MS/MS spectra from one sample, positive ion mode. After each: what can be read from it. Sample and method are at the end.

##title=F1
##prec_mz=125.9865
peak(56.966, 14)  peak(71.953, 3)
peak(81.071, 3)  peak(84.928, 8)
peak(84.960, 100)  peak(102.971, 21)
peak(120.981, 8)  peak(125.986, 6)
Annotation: Reads as calcium adduct ion (CaC3H4NO2+). RT = 3.4 min Energy setting: 55.

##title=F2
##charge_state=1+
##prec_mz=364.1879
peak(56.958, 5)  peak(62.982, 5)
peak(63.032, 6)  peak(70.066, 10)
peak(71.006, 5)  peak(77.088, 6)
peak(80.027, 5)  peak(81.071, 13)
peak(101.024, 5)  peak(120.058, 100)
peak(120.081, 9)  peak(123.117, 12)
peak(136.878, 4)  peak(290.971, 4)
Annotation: Best ion formula, uncertain: C17H31ClNO5+. RT = 3.4 min Energy setting: 55.
Ranked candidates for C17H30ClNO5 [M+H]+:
20% CC1(C)CC(OC(=O)CCC(=O)OCCO)CC(C)(C)N1CCCl (in silico)
80% none of these

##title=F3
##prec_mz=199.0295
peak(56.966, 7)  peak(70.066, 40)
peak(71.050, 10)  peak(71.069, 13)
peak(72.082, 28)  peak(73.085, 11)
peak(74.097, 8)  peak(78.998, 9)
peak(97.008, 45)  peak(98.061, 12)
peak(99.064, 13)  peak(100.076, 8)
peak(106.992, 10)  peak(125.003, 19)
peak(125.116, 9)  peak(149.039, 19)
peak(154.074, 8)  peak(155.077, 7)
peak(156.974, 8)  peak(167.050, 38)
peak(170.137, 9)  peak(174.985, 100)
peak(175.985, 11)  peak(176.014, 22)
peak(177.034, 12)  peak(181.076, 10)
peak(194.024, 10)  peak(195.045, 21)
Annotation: By mass alone: 71.050 C4H7O+. RT = 3.4 min Energy setting: 55.

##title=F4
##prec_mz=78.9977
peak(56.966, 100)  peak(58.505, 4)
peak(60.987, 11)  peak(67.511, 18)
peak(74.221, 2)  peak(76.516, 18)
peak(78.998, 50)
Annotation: Reads as inorganic or metal-containing ion. This scan alone may not settle the call. RT = 3.5 min Energy setting: 55.

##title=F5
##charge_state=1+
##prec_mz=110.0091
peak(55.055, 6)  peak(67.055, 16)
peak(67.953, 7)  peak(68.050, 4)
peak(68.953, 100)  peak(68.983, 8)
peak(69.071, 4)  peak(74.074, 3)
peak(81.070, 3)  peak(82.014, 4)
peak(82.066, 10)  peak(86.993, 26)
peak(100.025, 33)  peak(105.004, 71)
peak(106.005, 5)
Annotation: No annotation. The spectrum may be mixed. RT = 3.5 min Energy setting: 55.

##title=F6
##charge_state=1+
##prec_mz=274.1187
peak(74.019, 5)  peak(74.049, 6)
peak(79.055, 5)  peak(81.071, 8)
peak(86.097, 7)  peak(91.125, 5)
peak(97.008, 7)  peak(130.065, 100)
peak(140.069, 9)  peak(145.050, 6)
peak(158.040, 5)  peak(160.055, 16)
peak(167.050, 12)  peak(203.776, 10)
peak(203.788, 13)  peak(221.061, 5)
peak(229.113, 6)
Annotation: Best ion formula, uncertain: C14H16N3O3+. This scan alone may not settle the call. RT = 3.5 min Energy setting: 55.

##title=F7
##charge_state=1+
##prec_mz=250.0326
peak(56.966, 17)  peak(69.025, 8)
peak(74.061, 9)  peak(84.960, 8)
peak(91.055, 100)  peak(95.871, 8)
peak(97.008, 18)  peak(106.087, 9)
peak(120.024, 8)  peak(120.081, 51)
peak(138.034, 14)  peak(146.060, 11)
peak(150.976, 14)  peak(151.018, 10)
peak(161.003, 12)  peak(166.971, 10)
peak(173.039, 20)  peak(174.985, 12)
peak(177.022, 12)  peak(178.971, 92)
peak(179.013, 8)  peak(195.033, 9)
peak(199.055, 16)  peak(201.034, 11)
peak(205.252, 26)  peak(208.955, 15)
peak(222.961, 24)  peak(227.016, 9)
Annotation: Reads as inorganic or metal-containing ion. This scan alone may not settle the call. RT = 3.5 min Energy setting: 55.

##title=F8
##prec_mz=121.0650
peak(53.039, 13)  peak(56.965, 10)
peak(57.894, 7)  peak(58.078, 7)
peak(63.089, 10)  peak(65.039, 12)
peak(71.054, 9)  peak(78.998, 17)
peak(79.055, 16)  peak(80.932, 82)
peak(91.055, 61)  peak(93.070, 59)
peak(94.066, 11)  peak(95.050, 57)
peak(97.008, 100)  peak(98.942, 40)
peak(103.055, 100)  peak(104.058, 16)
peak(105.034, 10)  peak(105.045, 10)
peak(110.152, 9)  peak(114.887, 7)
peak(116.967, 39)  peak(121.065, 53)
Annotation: Composition C8H9O+; not identified further. RT = 3.5 min Energy setting: 55.

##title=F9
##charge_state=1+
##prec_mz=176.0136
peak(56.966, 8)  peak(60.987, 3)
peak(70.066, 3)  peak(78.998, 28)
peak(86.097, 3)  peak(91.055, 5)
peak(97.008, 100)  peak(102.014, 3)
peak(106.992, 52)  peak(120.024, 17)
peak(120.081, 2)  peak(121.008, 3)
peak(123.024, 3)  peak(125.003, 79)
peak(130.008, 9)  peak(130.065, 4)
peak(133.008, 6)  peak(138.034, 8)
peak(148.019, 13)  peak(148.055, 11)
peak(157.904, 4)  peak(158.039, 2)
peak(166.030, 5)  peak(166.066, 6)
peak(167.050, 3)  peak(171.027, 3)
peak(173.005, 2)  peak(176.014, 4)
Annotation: Mass differences fit CO to 148.019. RT = 3.6 min Energy setting: 55.

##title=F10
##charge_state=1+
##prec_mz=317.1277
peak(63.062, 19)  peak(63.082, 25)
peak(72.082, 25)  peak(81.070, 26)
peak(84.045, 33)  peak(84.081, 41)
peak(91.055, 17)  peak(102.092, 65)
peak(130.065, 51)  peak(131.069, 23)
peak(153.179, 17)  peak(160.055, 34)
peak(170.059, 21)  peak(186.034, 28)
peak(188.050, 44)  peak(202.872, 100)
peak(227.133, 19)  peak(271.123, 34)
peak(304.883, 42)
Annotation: Mass differences fit CH2O2 to 271.123. By mass alone: 130.065 C9H8N+, 102.092 C5H12NO+, 84.081 C5H10N+, 84.045 C4H6NO+, 81.070 C6H9+. Often a marker: 130.065 (indole methylene), 84.081 (lysine or pipecolate immonium), 84.045 (glutamate or glutamine fragment); isomers are possible. RT = 3.6 min Energy setting: 55.

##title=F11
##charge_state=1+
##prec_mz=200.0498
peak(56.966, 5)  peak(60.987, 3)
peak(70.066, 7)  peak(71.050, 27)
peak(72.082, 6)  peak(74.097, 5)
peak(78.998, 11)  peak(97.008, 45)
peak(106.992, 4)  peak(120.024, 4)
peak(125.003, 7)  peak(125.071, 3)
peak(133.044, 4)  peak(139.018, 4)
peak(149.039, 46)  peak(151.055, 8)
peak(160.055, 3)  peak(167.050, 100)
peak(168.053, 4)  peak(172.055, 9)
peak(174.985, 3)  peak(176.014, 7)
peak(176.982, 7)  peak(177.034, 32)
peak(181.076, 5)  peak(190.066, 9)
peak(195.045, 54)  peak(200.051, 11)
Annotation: By mass alone: 72.082 C4H10N+, 71.050 C4H7O+, 70.066 C4H8N+. RT = 3.6 min Energy setting: 55.

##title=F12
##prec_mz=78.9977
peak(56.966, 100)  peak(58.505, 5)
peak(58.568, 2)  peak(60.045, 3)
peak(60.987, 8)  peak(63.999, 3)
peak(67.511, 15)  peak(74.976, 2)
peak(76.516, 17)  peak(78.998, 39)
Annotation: Reads as inorganic or metal-containing ion. This scan alone may not settle the call. The spectrum may be mixed. RT = 3.6 min Energy setting: 55.

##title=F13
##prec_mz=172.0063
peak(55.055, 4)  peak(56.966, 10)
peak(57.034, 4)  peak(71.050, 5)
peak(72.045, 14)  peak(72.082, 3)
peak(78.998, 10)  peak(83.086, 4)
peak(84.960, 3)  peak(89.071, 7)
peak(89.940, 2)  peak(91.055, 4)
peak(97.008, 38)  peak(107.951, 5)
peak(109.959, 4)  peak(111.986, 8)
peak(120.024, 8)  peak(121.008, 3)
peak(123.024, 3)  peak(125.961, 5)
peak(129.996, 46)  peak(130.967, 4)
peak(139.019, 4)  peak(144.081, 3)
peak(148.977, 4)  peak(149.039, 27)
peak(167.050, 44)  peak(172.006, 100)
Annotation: Mass differences fit C2H2O to 129.996. The spectrum may be mixed. RT = 3.6 min Energy setting: 55.

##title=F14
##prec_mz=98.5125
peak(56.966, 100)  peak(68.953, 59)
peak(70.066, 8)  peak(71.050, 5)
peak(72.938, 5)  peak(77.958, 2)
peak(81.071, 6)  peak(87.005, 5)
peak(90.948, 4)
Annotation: Not annotated. The spectrum may be mixed. RT = 3.6 min Energy setting: 55.

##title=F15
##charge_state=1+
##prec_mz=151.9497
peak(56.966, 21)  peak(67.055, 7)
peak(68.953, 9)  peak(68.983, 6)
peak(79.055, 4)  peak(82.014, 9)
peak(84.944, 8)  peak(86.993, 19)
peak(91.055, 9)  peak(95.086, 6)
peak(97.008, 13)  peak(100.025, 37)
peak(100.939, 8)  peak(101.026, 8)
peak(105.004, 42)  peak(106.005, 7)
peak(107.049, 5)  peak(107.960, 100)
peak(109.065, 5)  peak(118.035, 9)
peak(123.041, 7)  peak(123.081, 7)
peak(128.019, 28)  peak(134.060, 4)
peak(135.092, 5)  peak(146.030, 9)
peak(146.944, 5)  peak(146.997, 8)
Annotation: Mass differences fit CO2 to 107.960. RT = 3.7 min Energy setting: 55.

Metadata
Organism or sample type: Bacteroides fragilis
MS platform: Thermo Q-Exactive HF
Preparation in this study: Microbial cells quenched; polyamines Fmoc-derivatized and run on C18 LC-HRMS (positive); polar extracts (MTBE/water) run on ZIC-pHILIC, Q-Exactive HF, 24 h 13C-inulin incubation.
Treatment: 13C-labelled inulin tracer
Material: microbial cells
Method: Fmoc-derivatization-LC-HRMS
Time: 24 h
Strain: ATCC 25285
Study: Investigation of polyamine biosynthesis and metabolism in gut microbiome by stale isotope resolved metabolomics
